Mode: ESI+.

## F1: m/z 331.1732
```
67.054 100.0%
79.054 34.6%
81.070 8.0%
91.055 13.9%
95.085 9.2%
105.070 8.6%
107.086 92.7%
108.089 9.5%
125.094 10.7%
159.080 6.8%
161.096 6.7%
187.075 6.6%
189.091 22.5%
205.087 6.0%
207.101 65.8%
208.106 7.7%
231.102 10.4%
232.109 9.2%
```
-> Best ion formula, uncertain: C16H27O7+. The call may need more than this one scan. tR 12.1 min.
Assigned peaks: 231.102 C14H15O3+ (loss of C2H12O4) | 161.096 C11H13O+ (loss of C5H14O6) | 159.080 C11H11O+ (loss of C5H16O6) | 107.086 C8H11+ | 105.070 C8H9+ | 95.085 C7H11+ | 91.055 C7H7+ | 81.070 C6H9+ | 79.054 C6H7+ | 67.054 C5H7+

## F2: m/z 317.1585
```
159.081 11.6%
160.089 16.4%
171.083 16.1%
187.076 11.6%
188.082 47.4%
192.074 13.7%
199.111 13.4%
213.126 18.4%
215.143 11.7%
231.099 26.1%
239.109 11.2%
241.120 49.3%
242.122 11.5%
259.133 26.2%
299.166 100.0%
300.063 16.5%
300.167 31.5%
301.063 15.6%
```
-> Likely calcium adduct ion: CaC14H29O5+. tR 12.2 min.

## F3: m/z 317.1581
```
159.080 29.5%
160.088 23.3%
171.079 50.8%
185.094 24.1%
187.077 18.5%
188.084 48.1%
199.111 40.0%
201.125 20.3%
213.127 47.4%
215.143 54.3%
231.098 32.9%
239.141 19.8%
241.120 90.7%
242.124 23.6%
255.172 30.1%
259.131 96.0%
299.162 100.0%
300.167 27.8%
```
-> Likely calcium adduct ion: CaC14H29O5+. tR 12.2 min.

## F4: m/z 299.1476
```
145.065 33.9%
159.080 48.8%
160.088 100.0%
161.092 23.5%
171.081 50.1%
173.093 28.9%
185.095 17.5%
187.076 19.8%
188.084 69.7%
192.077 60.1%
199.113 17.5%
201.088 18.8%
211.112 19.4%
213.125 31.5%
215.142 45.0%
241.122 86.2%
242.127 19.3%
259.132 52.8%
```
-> Likely calcium adduct ion: CaC12H28O4Na+. tR 12.2 min.

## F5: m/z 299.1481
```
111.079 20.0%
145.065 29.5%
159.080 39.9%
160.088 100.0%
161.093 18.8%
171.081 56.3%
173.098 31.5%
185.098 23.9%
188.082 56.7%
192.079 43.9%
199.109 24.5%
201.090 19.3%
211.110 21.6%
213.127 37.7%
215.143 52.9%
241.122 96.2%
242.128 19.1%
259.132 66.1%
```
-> Likely calcium adduct ion: CaC12H28O4Na+. tR 12.2 min.

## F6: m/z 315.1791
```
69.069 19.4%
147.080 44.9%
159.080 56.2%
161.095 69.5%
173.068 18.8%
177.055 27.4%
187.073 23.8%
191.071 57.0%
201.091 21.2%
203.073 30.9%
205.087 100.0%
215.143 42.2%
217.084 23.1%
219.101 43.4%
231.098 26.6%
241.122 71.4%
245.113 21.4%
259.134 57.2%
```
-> Likely calcium adduct ion: CaC13H32O4Na+. tR 12.7 min.

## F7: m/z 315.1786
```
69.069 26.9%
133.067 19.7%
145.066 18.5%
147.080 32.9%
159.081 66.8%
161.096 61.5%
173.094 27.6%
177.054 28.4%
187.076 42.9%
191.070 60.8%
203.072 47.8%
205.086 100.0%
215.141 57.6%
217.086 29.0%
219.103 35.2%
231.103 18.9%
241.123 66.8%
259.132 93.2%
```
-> Likely calcium adduct ion: CaC13H32O4Na+. tR 12.7 min.

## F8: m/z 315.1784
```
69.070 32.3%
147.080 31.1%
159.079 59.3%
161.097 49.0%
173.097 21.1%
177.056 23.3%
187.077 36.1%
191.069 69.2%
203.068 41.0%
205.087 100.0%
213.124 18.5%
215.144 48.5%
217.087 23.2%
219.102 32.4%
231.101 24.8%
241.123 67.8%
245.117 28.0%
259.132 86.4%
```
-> Likely calcium adduct ion: CaC13H32O4Na+. tR 12.7 min.

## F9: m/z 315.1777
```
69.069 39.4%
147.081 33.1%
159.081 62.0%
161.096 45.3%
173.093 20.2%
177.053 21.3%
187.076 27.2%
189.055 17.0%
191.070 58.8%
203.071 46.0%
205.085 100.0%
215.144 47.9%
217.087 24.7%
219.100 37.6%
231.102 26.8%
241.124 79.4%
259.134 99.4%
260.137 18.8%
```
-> Likely calcium adduct ion: CaC13H32O4Na+. tR 12.7 min.

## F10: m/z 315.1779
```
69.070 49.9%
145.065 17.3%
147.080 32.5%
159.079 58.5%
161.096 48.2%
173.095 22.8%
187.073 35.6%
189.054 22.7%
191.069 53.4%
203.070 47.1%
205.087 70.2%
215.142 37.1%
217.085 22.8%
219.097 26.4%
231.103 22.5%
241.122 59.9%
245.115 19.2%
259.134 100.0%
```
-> Likely calcium adduct ion: CaC13H32O4Na+. tR 12.8 min.

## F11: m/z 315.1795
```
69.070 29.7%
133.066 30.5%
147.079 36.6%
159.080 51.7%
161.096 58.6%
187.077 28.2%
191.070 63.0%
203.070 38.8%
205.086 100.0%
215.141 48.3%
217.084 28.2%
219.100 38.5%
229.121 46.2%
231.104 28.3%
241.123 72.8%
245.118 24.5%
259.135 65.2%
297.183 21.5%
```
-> Likely calcium adduct ion: CaC13H32O4Na+. tR 12.9 min.

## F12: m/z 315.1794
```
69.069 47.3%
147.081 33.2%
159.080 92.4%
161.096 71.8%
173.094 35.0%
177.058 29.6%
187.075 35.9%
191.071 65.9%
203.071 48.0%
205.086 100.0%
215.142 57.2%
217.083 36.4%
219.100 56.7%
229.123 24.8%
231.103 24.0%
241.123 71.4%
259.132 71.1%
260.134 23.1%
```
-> Likely calcium adduct ion: CaC13H32O4Na+. tR 13.0 min.

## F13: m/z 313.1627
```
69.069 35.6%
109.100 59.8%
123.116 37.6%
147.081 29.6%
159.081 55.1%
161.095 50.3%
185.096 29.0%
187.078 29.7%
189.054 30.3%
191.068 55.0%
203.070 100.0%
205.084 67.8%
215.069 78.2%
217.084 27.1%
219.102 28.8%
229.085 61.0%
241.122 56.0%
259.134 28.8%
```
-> Likely calcium adduct ion: CaC13H30O4Na+. tR 13.0 min.

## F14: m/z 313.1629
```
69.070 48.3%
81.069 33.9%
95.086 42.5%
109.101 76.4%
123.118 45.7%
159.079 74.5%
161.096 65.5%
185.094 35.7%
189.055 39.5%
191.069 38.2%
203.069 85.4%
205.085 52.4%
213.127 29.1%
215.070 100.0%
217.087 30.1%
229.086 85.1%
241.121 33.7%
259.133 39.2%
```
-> Likely calcium adduct ion: CaC13H30O4Na+. tR 13.0 min.

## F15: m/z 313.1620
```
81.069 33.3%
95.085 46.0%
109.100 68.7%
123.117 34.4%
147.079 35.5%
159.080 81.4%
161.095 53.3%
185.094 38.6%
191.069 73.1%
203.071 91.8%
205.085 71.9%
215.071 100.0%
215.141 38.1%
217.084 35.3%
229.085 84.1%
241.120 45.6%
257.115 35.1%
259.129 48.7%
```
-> Likely calcium adduct ion: CaC13H30O4Na+. tR 13.1 min.

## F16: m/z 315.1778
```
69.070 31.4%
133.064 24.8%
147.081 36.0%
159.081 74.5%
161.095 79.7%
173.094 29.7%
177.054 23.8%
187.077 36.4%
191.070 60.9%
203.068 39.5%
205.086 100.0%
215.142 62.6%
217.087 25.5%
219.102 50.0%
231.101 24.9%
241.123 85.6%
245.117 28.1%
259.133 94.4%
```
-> Likely calcium adduct ion: CaC13H32O4Na+. tR 13.1 min.

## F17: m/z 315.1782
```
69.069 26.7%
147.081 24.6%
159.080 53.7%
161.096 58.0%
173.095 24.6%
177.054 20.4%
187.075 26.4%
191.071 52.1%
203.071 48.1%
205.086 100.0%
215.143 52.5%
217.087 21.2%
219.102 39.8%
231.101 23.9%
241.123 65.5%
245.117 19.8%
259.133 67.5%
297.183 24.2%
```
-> Likely calcium adduct ion: CaC13H32O4Na+. tR 13.1 min.

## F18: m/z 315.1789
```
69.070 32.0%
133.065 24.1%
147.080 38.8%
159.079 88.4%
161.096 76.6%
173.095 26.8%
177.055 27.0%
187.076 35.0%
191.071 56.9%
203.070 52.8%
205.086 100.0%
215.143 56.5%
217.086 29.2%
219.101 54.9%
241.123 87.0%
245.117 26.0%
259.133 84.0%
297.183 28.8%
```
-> Likely calcium adduct ion: CaC13H32O4Na+. tR 13.1 min.

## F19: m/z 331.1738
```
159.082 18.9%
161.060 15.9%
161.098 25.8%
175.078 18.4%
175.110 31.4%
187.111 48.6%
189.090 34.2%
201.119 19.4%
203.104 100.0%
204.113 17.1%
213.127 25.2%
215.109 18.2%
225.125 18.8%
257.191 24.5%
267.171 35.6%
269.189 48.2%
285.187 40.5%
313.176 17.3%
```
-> Likely calcium adduct ion: CaC15H31O5+. tR 13.8 min.

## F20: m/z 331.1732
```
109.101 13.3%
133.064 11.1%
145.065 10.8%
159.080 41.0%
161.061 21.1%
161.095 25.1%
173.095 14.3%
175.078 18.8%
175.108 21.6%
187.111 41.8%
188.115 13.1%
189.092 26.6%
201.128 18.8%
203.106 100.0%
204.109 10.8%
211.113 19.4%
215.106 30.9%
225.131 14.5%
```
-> Likely calcium adduct ion: CaC16H32O2Cl+. tR 14.0 min.

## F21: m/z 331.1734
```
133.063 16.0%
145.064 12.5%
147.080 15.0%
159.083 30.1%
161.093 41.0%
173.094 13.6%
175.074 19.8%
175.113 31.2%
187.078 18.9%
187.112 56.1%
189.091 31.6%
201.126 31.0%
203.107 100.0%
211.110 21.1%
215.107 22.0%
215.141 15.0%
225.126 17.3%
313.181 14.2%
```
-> Likely calcium adduct ion: CaC16H32O2Cl+. tR 14.0 min.

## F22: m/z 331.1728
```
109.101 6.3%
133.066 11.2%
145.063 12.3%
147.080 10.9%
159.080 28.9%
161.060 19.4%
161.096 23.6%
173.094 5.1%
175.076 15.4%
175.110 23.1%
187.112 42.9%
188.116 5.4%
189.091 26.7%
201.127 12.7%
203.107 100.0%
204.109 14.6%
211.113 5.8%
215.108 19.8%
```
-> Likely calcium adduct ion: CaC16H32O2Cl+. tR 14.1 min.

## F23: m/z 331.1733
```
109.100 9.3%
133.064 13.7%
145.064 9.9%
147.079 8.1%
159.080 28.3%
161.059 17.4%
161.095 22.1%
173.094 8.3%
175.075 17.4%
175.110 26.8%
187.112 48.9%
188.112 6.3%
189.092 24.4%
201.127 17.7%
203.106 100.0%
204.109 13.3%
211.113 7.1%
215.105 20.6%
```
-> Likely calcium adduct ion: CaC16H32O2Cl+. tR 14.1 min.

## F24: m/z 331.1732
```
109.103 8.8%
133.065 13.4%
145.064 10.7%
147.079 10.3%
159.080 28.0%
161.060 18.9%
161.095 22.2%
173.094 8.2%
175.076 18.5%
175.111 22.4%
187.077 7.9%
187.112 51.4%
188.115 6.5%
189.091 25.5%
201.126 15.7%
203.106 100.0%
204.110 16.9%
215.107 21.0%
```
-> Likely calcium adduct ion: CaC16H32O2Cl+. tR 14.1 min.

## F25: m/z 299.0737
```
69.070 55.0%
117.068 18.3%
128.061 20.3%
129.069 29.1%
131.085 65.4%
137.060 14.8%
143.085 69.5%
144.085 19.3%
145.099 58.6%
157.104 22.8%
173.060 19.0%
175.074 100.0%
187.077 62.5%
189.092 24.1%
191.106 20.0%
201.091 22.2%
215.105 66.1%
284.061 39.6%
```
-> Likely calcium adduct ion: CaC13H20O3Cl+. tR 14.6 min.

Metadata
Species: Eremophila rugosa
Acquired on: micrOTOF-Q II
Study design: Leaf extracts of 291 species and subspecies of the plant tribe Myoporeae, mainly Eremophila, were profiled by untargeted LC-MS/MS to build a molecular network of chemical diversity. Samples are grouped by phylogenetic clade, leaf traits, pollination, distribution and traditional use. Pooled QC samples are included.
Material: leaf extract
Setting: eremean
Phylogenetic clade: h14
Data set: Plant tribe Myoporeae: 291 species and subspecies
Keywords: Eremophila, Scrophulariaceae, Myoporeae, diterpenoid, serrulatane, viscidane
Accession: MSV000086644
